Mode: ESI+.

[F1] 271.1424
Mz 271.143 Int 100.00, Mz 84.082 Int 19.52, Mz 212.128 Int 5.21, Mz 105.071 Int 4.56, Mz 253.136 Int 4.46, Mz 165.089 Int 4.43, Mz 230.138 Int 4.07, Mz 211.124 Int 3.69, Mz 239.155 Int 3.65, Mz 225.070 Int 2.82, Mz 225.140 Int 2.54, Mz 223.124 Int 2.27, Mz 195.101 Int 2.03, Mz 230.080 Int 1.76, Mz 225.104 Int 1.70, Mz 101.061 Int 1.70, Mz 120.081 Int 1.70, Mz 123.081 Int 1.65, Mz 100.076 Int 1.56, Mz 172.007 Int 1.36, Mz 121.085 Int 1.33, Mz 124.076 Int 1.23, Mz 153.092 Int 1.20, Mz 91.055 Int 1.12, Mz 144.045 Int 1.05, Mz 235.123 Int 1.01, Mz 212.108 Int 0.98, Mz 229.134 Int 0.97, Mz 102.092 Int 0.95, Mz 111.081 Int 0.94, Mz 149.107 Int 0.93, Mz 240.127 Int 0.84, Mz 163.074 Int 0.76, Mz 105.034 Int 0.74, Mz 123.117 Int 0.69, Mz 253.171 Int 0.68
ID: Low-mass fragments fit 124.076 C7H10NO+, 123.081 C8H11O+, 120.081 C8H10N+, 105.071 C8H9+, 101.061 C5H9O2+, 100.076 C5H10NO+, 91.055 C7H7+, 84.082 C5H10N+. Commonly read as 84.082 (lysine or pipecolate immonium), though other structures fit. RT 265 s.

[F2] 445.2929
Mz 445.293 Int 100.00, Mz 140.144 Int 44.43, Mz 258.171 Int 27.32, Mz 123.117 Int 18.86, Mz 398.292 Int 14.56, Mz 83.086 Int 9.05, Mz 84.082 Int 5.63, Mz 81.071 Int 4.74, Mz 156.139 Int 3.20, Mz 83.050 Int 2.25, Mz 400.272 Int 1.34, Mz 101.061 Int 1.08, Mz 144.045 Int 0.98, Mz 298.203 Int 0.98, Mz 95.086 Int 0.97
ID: Formula candidates: C22H41N2O7+ (score 0.62, explains 96%). Under C22H41N2O7+: main product ions: 258.171 C13H24NO4+, 156.139 C9H18NO+, 140.144 C9H18N+, 123.117 C9H15+, 84.082 C5H10N+, 83.086 C6H11+, 83.050 C5H7O+, 81.071 C6H9+. RT 269 s.

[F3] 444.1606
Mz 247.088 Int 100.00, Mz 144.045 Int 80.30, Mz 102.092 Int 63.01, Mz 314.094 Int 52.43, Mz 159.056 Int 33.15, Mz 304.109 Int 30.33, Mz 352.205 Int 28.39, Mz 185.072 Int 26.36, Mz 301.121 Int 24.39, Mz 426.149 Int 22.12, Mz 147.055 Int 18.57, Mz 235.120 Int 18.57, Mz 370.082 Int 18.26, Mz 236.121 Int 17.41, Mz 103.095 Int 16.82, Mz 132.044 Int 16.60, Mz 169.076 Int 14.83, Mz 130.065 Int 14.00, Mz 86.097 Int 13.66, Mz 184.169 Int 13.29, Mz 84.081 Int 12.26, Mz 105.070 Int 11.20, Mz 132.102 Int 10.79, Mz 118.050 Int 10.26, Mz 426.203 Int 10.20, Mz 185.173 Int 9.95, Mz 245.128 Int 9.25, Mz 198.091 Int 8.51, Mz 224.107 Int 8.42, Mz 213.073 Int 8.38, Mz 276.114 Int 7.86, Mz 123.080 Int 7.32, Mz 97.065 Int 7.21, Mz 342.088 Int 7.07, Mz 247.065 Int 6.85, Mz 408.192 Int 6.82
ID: Low-mass fragments fit 130.065 C9H8N+, 118.050 C4H8NO3+, 105.070 C8H9+, 102.092 C5H12NO+, 97.065 C6H9O+, 86.097 C5H12N+, 84.081 C5H10N+. RT 264 s.

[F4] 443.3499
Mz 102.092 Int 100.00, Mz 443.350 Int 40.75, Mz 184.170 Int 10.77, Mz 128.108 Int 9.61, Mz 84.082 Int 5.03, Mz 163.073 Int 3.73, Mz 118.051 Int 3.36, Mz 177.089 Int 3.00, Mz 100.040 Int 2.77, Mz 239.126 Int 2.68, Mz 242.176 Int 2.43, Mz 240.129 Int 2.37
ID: Tentative composition C24H47N2O5+. RT 262 s.
Assigned peaks: 443.350 C24H47N2O5+ precursor; 184.170 C11H22NO+; 128.108 C7H14NO+; 102.092 C5H12NO+; 84.082 C5H10N+

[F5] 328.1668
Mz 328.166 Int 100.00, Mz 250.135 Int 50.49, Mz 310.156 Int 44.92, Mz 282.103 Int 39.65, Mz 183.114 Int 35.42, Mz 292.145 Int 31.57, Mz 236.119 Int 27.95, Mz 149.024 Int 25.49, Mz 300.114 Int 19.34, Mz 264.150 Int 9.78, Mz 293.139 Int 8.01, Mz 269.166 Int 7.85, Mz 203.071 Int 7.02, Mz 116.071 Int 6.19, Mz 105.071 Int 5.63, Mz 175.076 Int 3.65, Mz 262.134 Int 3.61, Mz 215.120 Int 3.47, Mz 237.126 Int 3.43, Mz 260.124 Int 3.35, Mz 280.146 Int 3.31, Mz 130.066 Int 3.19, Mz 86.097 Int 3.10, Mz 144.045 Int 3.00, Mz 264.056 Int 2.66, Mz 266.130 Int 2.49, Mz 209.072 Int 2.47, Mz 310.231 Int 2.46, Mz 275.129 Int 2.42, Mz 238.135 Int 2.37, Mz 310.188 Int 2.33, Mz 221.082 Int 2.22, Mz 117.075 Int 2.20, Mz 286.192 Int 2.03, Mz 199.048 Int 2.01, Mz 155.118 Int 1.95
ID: Tentative composition C18H22N3O3+. RT 271 s.
Assigned peaks: 328.166 C18H22N3O3+ precursor; 310.156 C18H20N3O2+; 292.145 C18H18N3O+; 280.146 C17H18N3O+; 269.166 C17H21N2O+; 266.130 C16H16N3O+; 264.150 C17H18N3+; 262.134 C17H16N3+; 250.135 C16H16N3+; 238.135 C15H16N3+; 236.119 C15H14N3+; 215.120 C13H15N2O+; 209.072 C13H9N2O+; 203.071 C12H11O3+; 183.114 C9H15N2O2+; 175.076 C11H11O2+; 149.024 C8H5O3+; 144.045 C9H6NO+; 130.066 C9H8N+; 116.071 C5H10NO2+; 105.071 C8H9+; 86.097 C5H12N+

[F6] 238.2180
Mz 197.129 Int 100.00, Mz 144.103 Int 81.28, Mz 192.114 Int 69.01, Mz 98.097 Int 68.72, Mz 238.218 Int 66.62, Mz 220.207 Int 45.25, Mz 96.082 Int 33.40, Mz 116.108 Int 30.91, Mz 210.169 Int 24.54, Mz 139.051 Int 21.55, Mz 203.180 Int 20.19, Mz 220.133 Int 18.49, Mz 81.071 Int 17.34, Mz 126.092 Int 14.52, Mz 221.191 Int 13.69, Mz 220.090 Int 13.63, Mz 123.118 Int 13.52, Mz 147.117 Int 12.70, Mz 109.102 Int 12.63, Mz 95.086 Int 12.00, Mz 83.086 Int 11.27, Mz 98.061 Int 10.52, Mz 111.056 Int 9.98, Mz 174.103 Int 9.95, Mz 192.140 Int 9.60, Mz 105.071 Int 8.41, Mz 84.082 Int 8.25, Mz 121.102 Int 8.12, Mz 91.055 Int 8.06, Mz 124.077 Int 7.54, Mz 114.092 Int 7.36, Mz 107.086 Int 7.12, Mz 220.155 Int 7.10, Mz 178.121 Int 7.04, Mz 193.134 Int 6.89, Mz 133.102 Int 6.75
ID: Tentative composition C15H28NO+. RT 264 s.

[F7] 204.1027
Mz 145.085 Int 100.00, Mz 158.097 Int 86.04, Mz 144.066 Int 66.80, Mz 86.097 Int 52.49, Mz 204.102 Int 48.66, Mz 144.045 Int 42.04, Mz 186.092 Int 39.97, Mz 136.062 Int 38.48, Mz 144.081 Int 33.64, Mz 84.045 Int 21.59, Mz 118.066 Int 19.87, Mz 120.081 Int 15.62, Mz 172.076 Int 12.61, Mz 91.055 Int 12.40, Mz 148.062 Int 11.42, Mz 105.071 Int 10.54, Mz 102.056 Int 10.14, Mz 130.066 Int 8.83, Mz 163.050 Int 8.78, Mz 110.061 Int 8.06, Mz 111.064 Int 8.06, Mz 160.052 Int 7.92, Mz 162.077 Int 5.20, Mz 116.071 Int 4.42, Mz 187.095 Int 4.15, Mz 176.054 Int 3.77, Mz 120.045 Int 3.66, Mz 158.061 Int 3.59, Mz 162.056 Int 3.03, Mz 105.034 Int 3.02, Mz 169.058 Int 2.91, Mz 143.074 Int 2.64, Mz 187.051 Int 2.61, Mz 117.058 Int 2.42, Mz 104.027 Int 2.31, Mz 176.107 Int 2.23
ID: Ion C12H14NO2+, likely [M+H]+ of C12H13NO2; structure open. Class: Indoles and derivatives. RT 262 s.
Assigned peaks: 204.102 C12H14NO2+ precursor; 186.092 C12H12NO+; 172.076 C11H10NO+; 158.097 C11H12N+; 144.081 C10H10N+; 144.045 C9H6NO+; 130.066 C9H8N+; 120.081 C8H10N+; 118.066 C8H8N+; 116.071 C5H10NO2+; 110.061 C6H8NO+; 105.071 C8H9+; 102.056 C4H8NO2+; 91.055 C7H7+; 84.045 C4H6NO+

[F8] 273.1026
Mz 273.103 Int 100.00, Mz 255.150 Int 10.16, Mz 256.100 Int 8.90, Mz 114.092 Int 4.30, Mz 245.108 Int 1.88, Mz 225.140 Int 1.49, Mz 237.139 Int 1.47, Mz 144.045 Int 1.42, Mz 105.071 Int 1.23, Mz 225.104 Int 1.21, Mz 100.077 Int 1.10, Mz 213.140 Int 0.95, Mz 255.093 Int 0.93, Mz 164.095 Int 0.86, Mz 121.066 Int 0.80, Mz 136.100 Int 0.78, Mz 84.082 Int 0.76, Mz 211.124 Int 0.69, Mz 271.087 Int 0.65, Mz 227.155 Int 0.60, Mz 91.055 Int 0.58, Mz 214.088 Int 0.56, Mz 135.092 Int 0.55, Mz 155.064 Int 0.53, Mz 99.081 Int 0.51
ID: Precursor loses CO to 245.108. Low-mass fragments fit 135.092 C8H11N2+, 121.066 C8H9O+, 114.092 C6H12NO+, 105.071 C8H9+, 100.077 C5H10NO+, 99.081 C6H11O+, 91.055 C7H7+, 84.082 C5H10N+. RT 262 s.

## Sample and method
The study covers: Epicoccum, Bacillus
Mass spectrometer: Q Exactive
Preparation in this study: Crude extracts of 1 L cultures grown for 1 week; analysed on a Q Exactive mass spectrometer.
Material: crude extract of culture
Time: 1 week
Study: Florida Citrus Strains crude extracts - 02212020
Tags: citrus
